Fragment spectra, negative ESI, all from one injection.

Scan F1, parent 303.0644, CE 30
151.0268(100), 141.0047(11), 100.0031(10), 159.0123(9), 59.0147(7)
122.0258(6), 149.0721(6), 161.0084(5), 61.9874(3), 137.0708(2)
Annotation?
Ion formula probably C11H15N2O6S-. Another ion of the same compound would help confirm this. Confidence 0.82. The spectrum may be mixed. Retention time: 205 s.
Annotated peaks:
161.0084 = C5H5O6- loss of C6H10N2S
159.0123 = C6H7O3S- loss of C5H8N2O3
149.0721 = C8H9N2O- loss of C3H6O5S
122.0258 = C6H4NO2- loss of C5H11NO4S
100.0031 = C3H2NO3-
59.0147 = C2H3O2-

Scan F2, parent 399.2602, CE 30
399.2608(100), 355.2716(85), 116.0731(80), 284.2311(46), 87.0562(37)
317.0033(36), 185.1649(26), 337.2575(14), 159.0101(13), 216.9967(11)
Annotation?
Neutral losses: CO2 to 355.2716. Fragments with one fitting formula: 116.0731 C5H10NO2-, 87.0562 C3H7N2O-. Retention time: 205 s.

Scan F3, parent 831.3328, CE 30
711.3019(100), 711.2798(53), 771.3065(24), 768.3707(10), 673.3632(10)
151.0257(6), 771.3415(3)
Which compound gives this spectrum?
Ion formula probably C38H55O20-. This scan alone may not settle the call. Confidence 0.81. Retention time: 206 s.
Annotated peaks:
771.3065 = C36H51O18- loss of C2H4O2
711.3019 = C31H51O18- loss of C7H4O2
151.0257 = C4H7O6-

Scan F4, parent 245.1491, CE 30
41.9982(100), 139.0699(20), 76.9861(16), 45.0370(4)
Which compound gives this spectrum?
Likely formula C11H22N2O4 ([M-H]-, ion C11H21N2O4-). This scan alone may not settle the call. Confidence 0.74. The spectrum may be mixed. Retention time: 207 s.
Annotated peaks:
41.9982 = CNO-

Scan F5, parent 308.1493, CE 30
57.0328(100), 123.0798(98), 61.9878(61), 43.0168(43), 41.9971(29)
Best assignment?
Ion formula probably C16H22NO5-. Some main peaks are unassigned, so the spectrum may be mixed. Retention time: 207 s.

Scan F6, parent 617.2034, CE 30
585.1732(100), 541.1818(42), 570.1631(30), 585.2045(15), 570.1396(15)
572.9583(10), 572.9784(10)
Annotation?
Tentative formulas, best first: C22H37N2O18-, score 0.20. Retention time: 207 s.

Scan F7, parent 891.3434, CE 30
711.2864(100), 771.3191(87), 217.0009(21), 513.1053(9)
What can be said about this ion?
Ion formula probably C40H59O22-. Another ion of the same compound would help confirm this. Confidence 0.64. Retention time: 207 s.
Annotated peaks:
711.2864 = C34H47O16- loss of C6H12O6
513.1053 = C18H25O17-
217.0009 = C7H5O8-

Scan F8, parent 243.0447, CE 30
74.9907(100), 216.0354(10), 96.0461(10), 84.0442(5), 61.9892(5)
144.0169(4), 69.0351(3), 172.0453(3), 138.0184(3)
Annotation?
Likely formula C9H12N2O4S ([M-H]-, ion C9H11N2O4S-). Likely class: Carboxylic acids and derivatives. Confidence 0.86. Retention time: 208 s.
Annotated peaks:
216.0354 = C8H10NO4S- loss of HCN
96.0461 = C5H6NO- loss of C4H5NO3S
84.0442 = C4H6NO- loss of C5H5NO3S
74.9907 = C2H3OS- loss of C7H8N2O3

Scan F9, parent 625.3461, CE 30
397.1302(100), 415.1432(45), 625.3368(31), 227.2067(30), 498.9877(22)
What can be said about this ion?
Ion formula probably C29H53O14-. This scan alone may not settle the call. Some main peaks are unassigned, so the spectrum may be mixed. Retention time: 208 s.

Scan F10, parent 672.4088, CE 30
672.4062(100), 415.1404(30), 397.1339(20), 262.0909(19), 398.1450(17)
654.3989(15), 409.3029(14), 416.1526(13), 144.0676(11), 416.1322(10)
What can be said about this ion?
Neutral losses: H2O to 654.3989. Retention time: 208 s.

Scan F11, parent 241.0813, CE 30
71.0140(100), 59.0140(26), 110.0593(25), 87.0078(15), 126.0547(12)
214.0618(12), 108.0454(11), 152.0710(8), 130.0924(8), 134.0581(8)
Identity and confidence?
Ion formula probably C10H13N2O5-. Confidence 0.58. Retention time: 209 s.
Annotated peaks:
152.0710 = C8H10NO2- loss of C2H3NO3
126.0547 = C6H8NO2- loss of C4H5NO3
108.0454 = C6H6NO- loss of C4H7NO4
87.0078 = C3H3O3- loss of C7H10N2O2
71.0140 = C3H3O2- loss of C7H10N2O3
59.0140 = C2H3O2- loss of C8H10N2O3

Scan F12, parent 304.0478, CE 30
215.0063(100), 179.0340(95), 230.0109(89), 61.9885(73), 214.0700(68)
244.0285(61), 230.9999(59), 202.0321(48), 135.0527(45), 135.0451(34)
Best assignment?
Tentative formulas, best first: C11H14NO7S-, score 0.41. Neutral losses: C2H4O2 to 244.0285. Retention time: 209 s.

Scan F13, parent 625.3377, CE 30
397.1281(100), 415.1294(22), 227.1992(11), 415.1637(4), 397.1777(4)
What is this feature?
Ion formula probably C29H53O14-. This scan alone may not settle the call. Some main peaks are unassigned, so the spectrum may be mixed. Retention time: 209 s.

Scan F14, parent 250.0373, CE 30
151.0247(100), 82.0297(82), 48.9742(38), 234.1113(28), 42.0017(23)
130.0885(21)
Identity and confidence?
Tentative formulas, best first: C8H12NO6S-, score 0.51. The first would be C8H13NO6S as [M-H]-. If C8H12NO6S-: fragments: 151.0247 C4H7O6-, 130.0885 C6H12NO2-, 82.0297 C4H4NO-, 48.9742 HOS-. The spectrum may be mixed. Retention time: 210 s.

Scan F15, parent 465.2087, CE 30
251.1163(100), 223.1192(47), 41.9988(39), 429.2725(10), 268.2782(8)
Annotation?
Tentative formulas, best first: C19H33N2O11-, score 0.12. Retention time: 210 s.

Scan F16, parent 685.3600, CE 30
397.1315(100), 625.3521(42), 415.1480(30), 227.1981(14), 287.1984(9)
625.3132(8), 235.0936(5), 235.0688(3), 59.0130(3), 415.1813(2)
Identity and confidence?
Ion formula probably C31H57O16-. Another ion of the same compound would help confirm this. Confidence 0.55. Retention time: 210 s.
Annotated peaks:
625.3132 = C28H49O15- loss of C3H8O
415.1480 = C15H27O13-
397.1315 = C15H25O12-

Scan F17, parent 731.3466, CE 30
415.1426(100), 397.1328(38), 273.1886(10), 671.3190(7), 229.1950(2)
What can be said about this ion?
Ion formula probably C35H55O16-. Retention time: 210 s.
Annotated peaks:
415.1426 = C15H27O13-

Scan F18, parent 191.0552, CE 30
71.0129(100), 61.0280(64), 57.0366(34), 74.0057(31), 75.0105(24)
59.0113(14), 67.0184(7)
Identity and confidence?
The ion is C7H11O6-. This scan alone may not settle the call. Some main peaks are unassigned, so the spectrum may be mixed. Retention time: 211 s.

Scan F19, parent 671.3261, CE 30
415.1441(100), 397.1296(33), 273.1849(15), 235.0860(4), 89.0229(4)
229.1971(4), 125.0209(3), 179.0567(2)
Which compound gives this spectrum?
Ion formula probably C33H51O14-. Retention time: 211 s.
Annotated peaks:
415.1441 = C15H27O13-
273.1849 = C18H25O2-
89.0229 = C3H5O3-

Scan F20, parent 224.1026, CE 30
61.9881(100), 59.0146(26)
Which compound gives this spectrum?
Ion formula probably C10H14N3O3-. Confidence 0.63. Retention time: 212 s.
Annotated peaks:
59.0146 = C2H3O2- loss of C8H11N3O

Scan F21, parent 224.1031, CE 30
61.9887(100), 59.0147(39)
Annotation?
Ion formula probably C10H14N3O3-. Confidence 0.63. Retention time: 213 s.
Annotated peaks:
59.0147 = C2H3O2- loss of C8H11N3O

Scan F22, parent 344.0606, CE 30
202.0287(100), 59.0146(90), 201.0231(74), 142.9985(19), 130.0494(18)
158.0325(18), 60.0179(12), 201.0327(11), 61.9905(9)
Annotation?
Fragments with one fitting formula: 142.9985 C5H3O5-, 59.0146 C2H3O2-. Retention time: 213 s.

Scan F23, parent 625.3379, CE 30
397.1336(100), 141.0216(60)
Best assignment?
Ion formula probably C29H53O14-. This scan alone may not settle the call. Confidence 0.69. Retention time: 216 s.
Annotated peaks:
397.1336 = C15H25O12-

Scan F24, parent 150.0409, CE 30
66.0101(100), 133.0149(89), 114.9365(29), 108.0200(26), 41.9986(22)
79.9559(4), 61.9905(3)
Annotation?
Tentatively guanine, Nc1nc(O)c2[nH]cnc2n1 (C5H5N5O, [M-H]-). Likely class: Imidazopyrimidines. Confidence 0.54. Retention time: 217 s.
Annotated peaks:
108.0200 = C4H2N3O- loss of CH2N2
41.9986 = CNO- loss of C4H4N4
Structure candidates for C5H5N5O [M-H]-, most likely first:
guanine, Nc1nc(O)c2[nH]cnc2n1 (54%)
6-amino-1,4-dihydroimidazo[4,5-b]pyrazin-5-one, Nc1nc2[nH]cnc2[nH]c1=O (4%)
6-amino-9H-purin-1-ium-1-olate, Nc1c2nc[nH]c2nc[n+]1[O-] (3%)
something else (39%)

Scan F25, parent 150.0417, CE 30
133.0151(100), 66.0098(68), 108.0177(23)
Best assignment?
Likely guanine, Nc1nc(O)c2[nH]cnc2n1 (C5H5N5O, [M-H]-). Likely class: Imidazopyrimidines. Confidence 0.89. Retention time: 218 s.
Structure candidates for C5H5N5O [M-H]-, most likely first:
guanine, Nc1nc(O)c2[nH]cnc2n1 (89%)
something else (11%)

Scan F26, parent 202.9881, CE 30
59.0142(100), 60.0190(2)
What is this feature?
Fragments with one fitting formula: 59.0142 C2H3O2-. The spectrum may be mixed. Retention time: 219 s.

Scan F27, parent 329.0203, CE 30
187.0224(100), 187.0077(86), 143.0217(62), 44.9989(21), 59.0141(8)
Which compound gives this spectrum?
Tentative formulas, best first: C12H7F2N2O7-, score 0.32. Fragments with one fitting formula: 59.0141 C2H3O2-. Retention time: 219 s.

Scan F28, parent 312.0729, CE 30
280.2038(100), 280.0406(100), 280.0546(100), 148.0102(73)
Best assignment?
Ion formula probably C10H18NO8S-. This scan alone may not settle the call. Some main peaks are unassigned, so the spectrum may be mixed. Retention time: 219 s.

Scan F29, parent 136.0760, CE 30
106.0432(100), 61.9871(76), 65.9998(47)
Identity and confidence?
The ion is C8H10NO-. Confidence 0.95. Retention time: 220 s.
Annotated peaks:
65.9998 = C3NO- loss of C5H10

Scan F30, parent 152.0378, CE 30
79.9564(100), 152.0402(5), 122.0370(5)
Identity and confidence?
Ion formula probably C4H10NO3S-. Confidence 0.68. Retention time: 220 s.

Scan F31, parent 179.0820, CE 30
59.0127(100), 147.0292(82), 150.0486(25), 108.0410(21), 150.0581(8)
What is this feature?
The ion is C9H11N2O2-. This scan alone may not settle the call. Some main peaks are unassigned, so the spectrum may be mixed. The spectrum may be mixed. Retention time: 220 s.

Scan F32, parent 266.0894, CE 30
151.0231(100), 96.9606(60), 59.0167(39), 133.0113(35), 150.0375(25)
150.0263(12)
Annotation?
Likely formula C10H13N5O4 ([M-H]-, ion C10H12N5O4-). Some main peaks are unassigned, so the spectrum may be mixed. The spectrum may be mixed. Retention time: 220 s.

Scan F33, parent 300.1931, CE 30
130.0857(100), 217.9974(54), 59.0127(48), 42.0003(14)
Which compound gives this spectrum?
The ion is C14H26N3O4-. This scan alone may not settle the call. Some main peaks are unassigned, so the spectrum may be mixed. Retention time: 220 s.

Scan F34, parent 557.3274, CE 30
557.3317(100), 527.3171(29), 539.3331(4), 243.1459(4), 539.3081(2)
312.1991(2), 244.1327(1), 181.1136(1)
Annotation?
Likely formula C25H46N6O8 ([M-H]-, ion C25H45N6O8-). This scan alone may not settle the call. Confidence 0.75. Retention time: 220 s.
Annotated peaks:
557.3317 = C25H45N6O8- (precursor)
527.3171 = C24H43N6O7- loss of CH2O
243.1459 = C10H19N4O3-

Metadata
Instrument: ABI Sciex 6600 TripleTOF
Method: HILIC, negative mode
Run type: pooled QC
Sample: chromatography: HILIC; ACQUITY UPLC BEH Amide (100 x 2.1mm,1.7um); material: Holobiont; sample source: holobiont
Study: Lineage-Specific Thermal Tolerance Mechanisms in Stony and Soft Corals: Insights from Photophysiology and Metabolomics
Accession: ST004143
